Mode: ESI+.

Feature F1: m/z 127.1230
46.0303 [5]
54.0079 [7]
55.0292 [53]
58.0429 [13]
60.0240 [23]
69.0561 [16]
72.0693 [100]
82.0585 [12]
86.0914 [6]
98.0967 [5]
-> Ion formula probably C7H15N2+. Confidence 0.67. RT = 872 s.
Peak formulas, by exact mass: 98.0967 = C6H12N+ loss of CH3N; 55.0292 = C2H3N2+ loss of C5H12

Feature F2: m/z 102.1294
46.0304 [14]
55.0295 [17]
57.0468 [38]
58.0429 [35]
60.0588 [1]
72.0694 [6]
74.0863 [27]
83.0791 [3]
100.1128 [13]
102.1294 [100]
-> Small ions: 100.1128 C6H14N+. No formula scored well. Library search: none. RT = 875 s

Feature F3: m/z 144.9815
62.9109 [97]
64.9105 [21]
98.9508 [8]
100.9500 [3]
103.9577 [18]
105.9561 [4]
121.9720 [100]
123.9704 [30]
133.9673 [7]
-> Likely inorganic or metal-containing ion. Confidence 0.80. RT = 882 s

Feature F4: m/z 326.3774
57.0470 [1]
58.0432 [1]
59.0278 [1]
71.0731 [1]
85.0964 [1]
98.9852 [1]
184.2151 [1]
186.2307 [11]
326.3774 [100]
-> Ion formula probably C22H48N+. This scan alone may not settle the call. RT = 887 s

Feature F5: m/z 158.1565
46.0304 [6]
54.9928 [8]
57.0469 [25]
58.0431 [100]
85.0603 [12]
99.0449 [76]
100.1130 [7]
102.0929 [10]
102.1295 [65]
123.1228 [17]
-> Small ions: 100.1130 C6H14N+. No formula scored well. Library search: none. RT = 891 s

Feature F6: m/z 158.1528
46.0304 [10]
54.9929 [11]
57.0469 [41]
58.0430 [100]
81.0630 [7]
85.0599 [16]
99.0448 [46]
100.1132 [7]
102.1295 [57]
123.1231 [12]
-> Ion formula probably C9H20NO+. This scan alone may not settle the call. Some main peaks are unassigned, so the spectrum may be mixed. RT = 901 s

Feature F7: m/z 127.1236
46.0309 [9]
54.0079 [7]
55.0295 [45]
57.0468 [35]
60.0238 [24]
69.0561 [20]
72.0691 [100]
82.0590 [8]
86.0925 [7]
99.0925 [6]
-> Ion formula probably C7H15N2+. Confidence 0.67. RT = 915 s.
Peak formulas, by exact mass: 99.0925 = C5H11N2+ loss of C2H4; 55.0295 = C2H3N2+ loss of C5H12

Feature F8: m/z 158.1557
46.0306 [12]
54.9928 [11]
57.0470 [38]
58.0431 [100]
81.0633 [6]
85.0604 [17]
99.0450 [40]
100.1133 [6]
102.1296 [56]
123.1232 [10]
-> Small ions: 100.1133 C6H14N+. No formula scored well. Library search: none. RT = 923 s

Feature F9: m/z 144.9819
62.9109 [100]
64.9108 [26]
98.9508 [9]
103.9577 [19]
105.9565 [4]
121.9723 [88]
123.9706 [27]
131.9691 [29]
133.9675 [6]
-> Likely inorganic or metal-containing ion. Confidence 0.80. RT = 931 s

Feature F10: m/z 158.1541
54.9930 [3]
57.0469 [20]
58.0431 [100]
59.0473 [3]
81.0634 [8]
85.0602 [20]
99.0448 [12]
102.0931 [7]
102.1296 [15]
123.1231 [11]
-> Ion formula probably C9H20NO+. This scan alone may not settle the call. Some main peaks are unassigned, so the spectrum may be mixed. RT = 936 s

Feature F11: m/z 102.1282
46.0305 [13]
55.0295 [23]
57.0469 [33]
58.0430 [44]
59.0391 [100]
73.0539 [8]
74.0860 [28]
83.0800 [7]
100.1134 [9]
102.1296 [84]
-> Small ions: 100.1134 C6H14N+. No formula scored well. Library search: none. RT = 937 s

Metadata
Species: Taonia atomaria
MS platform: LCMS-qTOF
Preparation in this study: Algal surface extracted for 5 s in methanol; analysed by LC-qTOF mass spectrometry.
Extract: methanol, 5 s surface dip
Material: algal surface extract
Study: Taonia atomaria EMPREINTES project
MassIVE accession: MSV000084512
